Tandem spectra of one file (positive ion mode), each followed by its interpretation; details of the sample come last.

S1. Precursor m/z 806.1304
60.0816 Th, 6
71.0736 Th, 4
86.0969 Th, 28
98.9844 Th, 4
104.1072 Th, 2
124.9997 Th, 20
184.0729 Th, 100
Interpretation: Small ions: 86.0969 C5H12N+, 60.0816 C3H10N+. The spectrum may be mixed. Eluted at 6.4 min. Energy setting: 40.

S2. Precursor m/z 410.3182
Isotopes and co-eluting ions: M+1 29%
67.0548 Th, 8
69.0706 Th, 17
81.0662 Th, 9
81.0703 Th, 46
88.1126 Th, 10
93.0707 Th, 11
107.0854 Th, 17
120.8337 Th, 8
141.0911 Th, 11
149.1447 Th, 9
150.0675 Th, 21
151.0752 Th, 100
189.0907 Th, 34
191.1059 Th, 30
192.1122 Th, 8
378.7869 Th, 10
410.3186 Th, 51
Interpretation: Small ions: 107.0854 C8H11+, 93.0707 C7H9+, 88.1126 C5H14N+, 81.0703 C6H9+, 69.0706 C5H9+, 67.0548 C5H7+. Tentative formulas, best first: C26H40N3O+ 0.12. Eluted at 3.7 min. Energy setting: 40.

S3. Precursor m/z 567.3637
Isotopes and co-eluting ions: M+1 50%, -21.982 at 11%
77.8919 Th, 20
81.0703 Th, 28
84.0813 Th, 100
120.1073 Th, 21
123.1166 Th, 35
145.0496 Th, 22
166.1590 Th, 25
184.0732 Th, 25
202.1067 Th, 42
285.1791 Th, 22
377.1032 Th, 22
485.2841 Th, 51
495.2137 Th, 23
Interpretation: Likely formula C30H50N2O8 ([M+H]+, ion C30H51N2O8+). A better scan would help confirm this. Eluted at 0.7 min. Energy setting: 40.
Assigned peaks: 81.0703 C6H9+; 84.0813 C5H10N+; 123.1166 C9H15+; 145.0496 C6H9O4+; 166.1590 C11H20N+; 184.0732 C9H12O4+•

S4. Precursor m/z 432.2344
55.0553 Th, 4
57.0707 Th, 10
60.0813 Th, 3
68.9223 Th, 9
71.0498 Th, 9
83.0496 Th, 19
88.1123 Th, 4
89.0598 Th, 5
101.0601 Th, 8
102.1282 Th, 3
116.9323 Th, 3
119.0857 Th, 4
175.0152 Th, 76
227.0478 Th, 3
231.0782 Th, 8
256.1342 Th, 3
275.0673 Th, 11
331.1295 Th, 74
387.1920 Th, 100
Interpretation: Small ions: 89.0598 C4H9O2+, 83.0496 C5H7O+, 71.0498 C4H7O+, 57.0707 C4H9+. The spectrum may be mixed. Eluted at 0.8 min. Energy setting: 40.

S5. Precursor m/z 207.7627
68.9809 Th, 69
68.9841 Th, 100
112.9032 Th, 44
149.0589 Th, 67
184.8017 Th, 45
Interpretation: Likely inorganic or metal-containing ion. Eluted at 5.3 min. Energy setting: 40.

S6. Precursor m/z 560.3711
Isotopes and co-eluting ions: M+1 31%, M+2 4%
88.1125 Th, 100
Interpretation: Small ions: 88.1125 C5H14N+. Tentative formulas, best first: C29H55NO7P+ 0.65; C36H50NO4+ 0.09. If right, neutral C29H54NO7P, [M+H]+. Eluted at 0.8 min. Energy setting: 40.

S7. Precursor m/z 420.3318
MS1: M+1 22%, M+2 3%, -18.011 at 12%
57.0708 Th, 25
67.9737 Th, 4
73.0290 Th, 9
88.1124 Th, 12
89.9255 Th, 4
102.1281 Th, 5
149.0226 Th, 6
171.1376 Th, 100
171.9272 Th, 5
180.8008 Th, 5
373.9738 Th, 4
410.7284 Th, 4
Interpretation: Likely Triethylene glycol bis(2-ethylhexanoate), CCCCC(CC)C(=O)OCCOCCOCCOC(=O)C(CC)CCCC (C22H42O6, [M+NH4]+). Eluted at 1.5 min. Energy setting: 40.
Candidates for C22H42O6 [M+NH4]+, with the chance of each: Triethylene glycol bis(2-ethylhexanoate), CCCCC(CC)C(=O)OCCOCCOCCOC(=O)C(CC)CCCC (0.74); something else (0.26)
Assigned peaks: 57.0708 C4H9+; 73.0290 C3H5O2+; 171.1376 C10H19O2+

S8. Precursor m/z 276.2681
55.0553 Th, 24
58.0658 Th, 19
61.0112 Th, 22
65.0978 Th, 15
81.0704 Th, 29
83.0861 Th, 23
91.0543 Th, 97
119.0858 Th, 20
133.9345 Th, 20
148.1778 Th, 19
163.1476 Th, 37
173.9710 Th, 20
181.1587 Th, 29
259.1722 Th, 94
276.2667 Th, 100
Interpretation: Small ions: 119.0858 C9H11+, 91.0543 C7H7+, 83.0861 C6H11+, 81.0704 C6H9+, 58.0658 C3H8N+, 55.0553 C4H7+. The spectrum may be mixed. Eluted at 0.7 min. Energy setting: 40.

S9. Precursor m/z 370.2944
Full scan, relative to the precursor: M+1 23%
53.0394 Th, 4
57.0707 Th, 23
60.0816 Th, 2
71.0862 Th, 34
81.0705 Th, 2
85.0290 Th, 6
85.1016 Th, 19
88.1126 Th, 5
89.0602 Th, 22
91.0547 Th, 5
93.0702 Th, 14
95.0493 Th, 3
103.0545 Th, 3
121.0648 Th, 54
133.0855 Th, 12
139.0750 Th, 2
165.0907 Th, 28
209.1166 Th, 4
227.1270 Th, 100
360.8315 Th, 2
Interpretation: Likely formula C21H36O4 ([M+NH4]+, ion C21H40NO4+). Class: Phenol ethers. Eluted at 1.2 min. Energy setting: 40.
Candidates for C21H36O4 [M+NH4]+, with the chance of each: CCCCCCC(C)(C)c1ccc(OCCOCCOCCO)cc1 (0.29); something else (0.71)
Assigned peaks: 53.0394 C4H5+; 57.0707 C4H9+; 71.0862 C5H11+; 85.0290 C4H5O2+; 85.1016 C6H13+; 91.0547 C7H7+; 93.0702 C7H9+; 121.0648 C8H9O+; 165.0907 C10H13O2+

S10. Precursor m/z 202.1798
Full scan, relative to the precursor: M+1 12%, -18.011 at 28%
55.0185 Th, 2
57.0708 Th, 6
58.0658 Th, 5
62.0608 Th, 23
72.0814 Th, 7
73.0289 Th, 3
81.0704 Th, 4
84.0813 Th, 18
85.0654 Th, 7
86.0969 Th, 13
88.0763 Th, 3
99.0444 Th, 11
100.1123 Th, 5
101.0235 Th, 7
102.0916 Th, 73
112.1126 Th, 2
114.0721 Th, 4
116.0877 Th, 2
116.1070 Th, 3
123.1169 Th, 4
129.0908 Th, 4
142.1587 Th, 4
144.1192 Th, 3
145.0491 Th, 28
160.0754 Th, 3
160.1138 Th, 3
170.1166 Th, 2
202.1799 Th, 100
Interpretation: Likely 4-Hydroxy-1-(2-hydroxyethyl)-2,2,6,6-tetramethylpiperidine, CC1(C)CC(O)CC(C)(C)N1CCO (C11H23NO2, [M+H]+). Eluted at 0.6 min. Energy setting: 40.
Candidates for C11H23NO2 [M+H]+, with the chance of each: 4-Hydroxy-1-(2-hydroxyethyl)-2,2,6,6-tetramethylpiperidine, CC1(C)CC(O)CC(C)(C)N1CCO (0.79); 1-(1-hydroxyethyl)-2,2,6,6-tetramethylpiperidin-4-ol, CC(O)N1C(C)(C)CC(O)CC1(C)C (0.07); 1-(2-hydroxyethyl)-2,2,5,5-tetramethylpiperidin-4-ol, CC1(C)CN(CCO)C(C)(C)CC1O (0.04); something else (0.10)
Assigned peaks: 57.0708 C4H9+; 58.0658 C3H8N+; 62.0608 C2H8NO+; 72.0814 C4H10N+; 73.0289 C3H5O2+; 81.0704 C6H9+; 84.0813 C5H10N+ tetrahydropyridinium (piperidine type); 85.0654 C5H9O+; 86.0969 C5H12N+; 99.0444 C5H7O2+; 100.1123 C6H14N+; 102.0916 C5H12NO+; 116.1070 C6H14NO+ (C5H10O lost); 123.1169 C9H15+ (C2H9NO2 lost); 129.0908 C7H13O2+ (C4H11N lost); 142.1587 C9H20N+ (C2H4O2 lost); 202.1799 C11H24NO2+ precursor

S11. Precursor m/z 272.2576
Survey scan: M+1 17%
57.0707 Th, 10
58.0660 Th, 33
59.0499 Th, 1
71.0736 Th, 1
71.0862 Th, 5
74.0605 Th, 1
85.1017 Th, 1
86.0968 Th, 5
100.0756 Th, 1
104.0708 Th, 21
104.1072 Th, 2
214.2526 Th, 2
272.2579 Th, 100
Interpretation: [M+H]+ of C16H33NO2; probably 2-(Dodecyldimethylammonio)acetate, CCCCCCCCCCCC[N+](C)(C)CC(=O)[O-] or a near isomer. Class: Carboxylic acids and derivatives. Eluted at 0.8 min. Energy setting: 40.
Candidates for C16H33NO2 [M+H]+, with the chance of each: 2-(Dodecyldimethylammonio)acetate, CCCCCCCCCCCC[N+](C)(C)CC(=O)[O-] (0.81); something else (0.19)
Assigned peaks: 57.0707 C4H9+; 58.0660 C3H8N+; 59.0499 C3H7O+; 71.0862 C5H11+; 86.0968 C5H12N+; 104.0708 C4H10NO2+; 104.1072 C5H14NO+; 214.2526 C14H32N+ (C2H2O2 lost); 272.2579 C16H34NO2+ precursor

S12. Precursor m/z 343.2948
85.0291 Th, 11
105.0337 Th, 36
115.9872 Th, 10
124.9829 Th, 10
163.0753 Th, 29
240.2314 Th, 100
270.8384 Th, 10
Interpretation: Composition C19H39N2O3+; not identified further. A better scan would help confirm this. Eluted at 0.8 min. Energy setting: 40.

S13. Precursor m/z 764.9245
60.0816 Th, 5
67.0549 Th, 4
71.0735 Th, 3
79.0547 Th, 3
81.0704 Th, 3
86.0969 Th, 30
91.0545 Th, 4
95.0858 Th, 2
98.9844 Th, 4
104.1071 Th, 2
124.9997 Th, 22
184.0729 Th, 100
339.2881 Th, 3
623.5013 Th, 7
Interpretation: Small ions: 86.0969 C5H12N+, 60.0816 C3H10N+. The spectrum may be mixed. Eluted at 6.3 min. Energy setting: 40.

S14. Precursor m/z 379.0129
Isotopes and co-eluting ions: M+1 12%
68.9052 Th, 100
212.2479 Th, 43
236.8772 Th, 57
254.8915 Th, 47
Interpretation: Likely inorganic or metal-containing ion. Eluted at 6.0 min. Energy setting: 40.

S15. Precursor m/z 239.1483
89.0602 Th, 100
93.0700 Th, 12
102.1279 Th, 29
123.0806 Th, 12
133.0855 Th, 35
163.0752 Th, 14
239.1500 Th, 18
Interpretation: Likely pentaethylene glycol, OCCOCCOCCOCCOCCO (C10H22O6, [M+H]+). Class: Organooxygen compounds. Eluted at 6.3 min. Energy setting: 40.
Candidates for C10H22O6 [M+H]+, with the chance of each: pentaethylene glycol, OCCOCCOCCOCCOCCO (0.83); something else (0.17)
Assigned peaks: 89.0602 C4H9O2+; 93.0700 C7H9+; 123.0806 C8H11O+; 133.0855 C6H13O3+; 239.1500 C10H23O6+ precursor

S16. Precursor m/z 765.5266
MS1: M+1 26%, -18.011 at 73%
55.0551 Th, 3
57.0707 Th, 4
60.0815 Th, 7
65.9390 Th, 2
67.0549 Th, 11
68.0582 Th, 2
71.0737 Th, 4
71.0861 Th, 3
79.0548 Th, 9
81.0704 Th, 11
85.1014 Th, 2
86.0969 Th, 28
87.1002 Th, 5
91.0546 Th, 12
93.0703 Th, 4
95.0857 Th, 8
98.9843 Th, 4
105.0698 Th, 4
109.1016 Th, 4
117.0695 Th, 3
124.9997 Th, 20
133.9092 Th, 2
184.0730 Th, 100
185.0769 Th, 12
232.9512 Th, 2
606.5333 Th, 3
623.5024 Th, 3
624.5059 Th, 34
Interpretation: Composition C43H75NO8P+; not identified further. Class: Glycerophospholipids. What was isolated is the M+1 isotope of that ion. Eluted at 6.5 min. Energy setting: 40.

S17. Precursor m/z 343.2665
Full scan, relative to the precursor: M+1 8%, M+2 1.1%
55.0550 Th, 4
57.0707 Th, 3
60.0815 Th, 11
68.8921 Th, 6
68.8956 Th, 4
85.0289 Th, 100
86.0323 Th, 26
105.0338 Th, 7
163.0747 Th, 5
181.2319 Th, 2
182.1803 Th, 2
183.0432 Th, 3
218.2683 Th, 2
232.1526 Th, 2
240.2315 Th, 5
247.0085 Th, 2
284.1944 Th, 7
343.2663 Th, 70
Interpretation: Composition C19H36NO4+; not identified further. Class: Fatty Acyls. What was isolated is the M+1 isotope of that ion. Eluted at 0.7 min. Energy setting: 40.

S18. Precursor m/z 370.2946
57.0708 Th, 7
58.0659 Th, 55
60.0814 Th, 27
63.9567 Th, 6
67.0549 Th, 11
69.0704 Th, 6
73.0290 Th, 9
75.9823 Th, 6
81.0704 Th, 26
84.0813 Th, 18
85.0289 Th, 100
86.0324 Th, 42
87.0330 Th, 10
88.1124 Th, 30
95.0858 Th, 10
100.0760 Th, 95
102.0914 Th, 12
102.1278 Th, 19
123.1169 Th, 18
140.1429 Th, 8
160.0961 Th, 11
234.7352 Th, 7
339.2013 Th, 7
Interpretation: Tentative formulas, best first: C21H40NO4+ 0.81. Under C21H40NO4+: fragments: 140.1429 C9H18N+, 123.1169 C9H15+, 102.1278 C6H16N+, 102.0914 C5H12NO+, 100.0760 C5H10NO+, 95.0858 C7H11+, 88.1124 C5H14N+, 85.0289 C4H5O2+, 84.0813 C5H10N+, 81.0704 C6H9+, 73.0290 C3H5O2+, 69.0704 C5H9+, 67.0549 C5H7+, 60.0814 C3H10N+, 58.0659 C3H8N+, 57.0708 C4H9+. The spectrum may be mixed. Eluted at 0.7 min. Energy setting: 40.

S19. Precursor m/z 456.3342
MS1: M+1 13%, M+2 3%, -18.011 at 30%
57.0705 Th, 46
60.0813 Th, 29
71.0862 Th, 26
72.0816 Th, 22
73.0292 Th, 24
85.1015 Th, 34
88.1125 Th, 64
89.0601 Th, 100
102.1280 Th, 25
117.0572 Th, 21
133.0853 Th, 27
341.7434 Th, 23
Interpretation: Small ions: 102.1280 C6H16N+, 89.0601 C4H9O2+, 88.1125 C5H14N+, 85.1015 C6H13+, 73.0292 C3H5O2+, 72.0816 C4H10N+, 71.0862 C5H11+, 60.0813 C3H10N+, 57.0705 C4H9+. Tentative formulas, best first: C25H46NO6+ 0.11. Eluted at 0.9 min. Energy setting: 40.

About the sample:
Organism or sample type: Mus musculus
Instrument: Thermo Q Exactive Plus Orbitrap
Method: positive ion mode, reversed phase C18
Material: heart
Time: 3 days post-surgery
Treatment: sham surgery (control)
Genotype: Fgf21 floxed control (wild type)
Run details: timepoint: 3 Days
Title: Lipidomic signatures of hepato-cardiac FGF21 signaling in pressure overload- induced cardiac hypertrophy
